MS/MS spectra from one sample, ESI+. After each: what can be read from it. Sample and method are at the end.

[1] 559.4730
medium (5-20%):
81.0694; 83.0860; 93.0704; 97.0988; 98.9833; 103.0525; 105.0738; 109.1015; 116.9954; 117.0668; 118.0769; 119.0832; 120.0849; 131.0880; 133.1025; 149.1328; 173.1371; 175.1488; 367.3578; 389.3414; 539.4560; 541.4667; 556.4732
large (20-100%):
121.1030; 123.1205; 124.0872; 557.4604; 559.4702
Best ion formula, uncertain: C36H63O4+. Observed at 7.9 min.

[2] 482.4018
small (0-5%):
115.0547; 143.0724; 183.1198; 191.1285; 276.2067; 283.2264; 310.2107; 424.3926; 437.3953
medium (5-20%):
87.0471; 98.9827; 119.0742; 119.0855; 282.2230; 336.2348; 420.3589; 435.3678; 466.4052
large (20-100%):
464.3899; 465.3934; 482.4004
Losses from the precursor: H2O to 464.3899. Formula candidates: C32H52NO2+, score 0.77. If right, neutral C32H51NO2, [M+H]+. If C32H52NO2+: main product ions: 464.3899 C32H50NO+, 424.3926 C30H50N+, 282.2230 C20H28N+, 119.0855 C9H11+, 115.0547 C9H7+. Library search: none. Observed at 7.9 min.

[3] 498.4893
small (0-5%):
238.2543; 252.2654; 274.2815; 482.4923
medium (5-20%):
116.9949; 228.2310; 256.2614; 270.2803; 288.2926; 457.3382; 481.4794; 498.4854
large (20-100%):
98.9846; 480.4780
Ion formula C31H64NO3+; adduct and structure open. Some main peaks are unassigned, so the spectrum may be mixed. Observed at 7.9 min.

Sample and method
Sample origin: Homo sapiens
Acquired on: maXis
Material: feces (swab extract)
Extract: 90% ethanol
Project: AMG 500 09202016
Keywords: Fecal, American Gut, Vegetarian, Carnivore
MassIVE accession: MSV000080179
